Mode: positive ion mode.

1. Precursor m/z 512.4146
1) m/z 57.069 (I=999) [C4H9+]
2) m/z 69.033 (I=135) [C4H5O+]
3) m/z 69.069 (I=347) [C5H9+]
4) m/z 70.065 (I=56)
5) m/z 71.086 (I=365) [C5H11+]
6) m/z 73.065 (I=344) [C4H9O+]
7) m/z 85.103 (I=53)
8) m/z 89.059 (I=78) [C4H9O2+]
9) m/z 90.061 (I=141)
10) m/z 124.953 (I=90)
11) m/z 211.092 (I=34)
12) m/z 264.944 (I=61)
Interpretation: Ion C26H58NO8+, likely [M+NH4]+ of C26H54O8; structure open. This scan alone may not settle the call. (p = 0.75). Observed at 298 s.
Possible structures for C26H54O8 [M+NH4]+ (probability): Dodecylheptaglycol, CCCCCCCCCCCCOCCOCCOCCOCCOCCOCCOCCO (0.36); CCCCCCOCCOCCOCCOCCOCCOCCOCCOCCCCCC (0.09); CCCCCCCOCCOCCOCCOCCOCCOCCOCCOCCCCC (0.03); none of these (0.52)

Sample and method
Organism: Tunicata
Acquired on: 6545 Q-TOF LC/MS
Preparation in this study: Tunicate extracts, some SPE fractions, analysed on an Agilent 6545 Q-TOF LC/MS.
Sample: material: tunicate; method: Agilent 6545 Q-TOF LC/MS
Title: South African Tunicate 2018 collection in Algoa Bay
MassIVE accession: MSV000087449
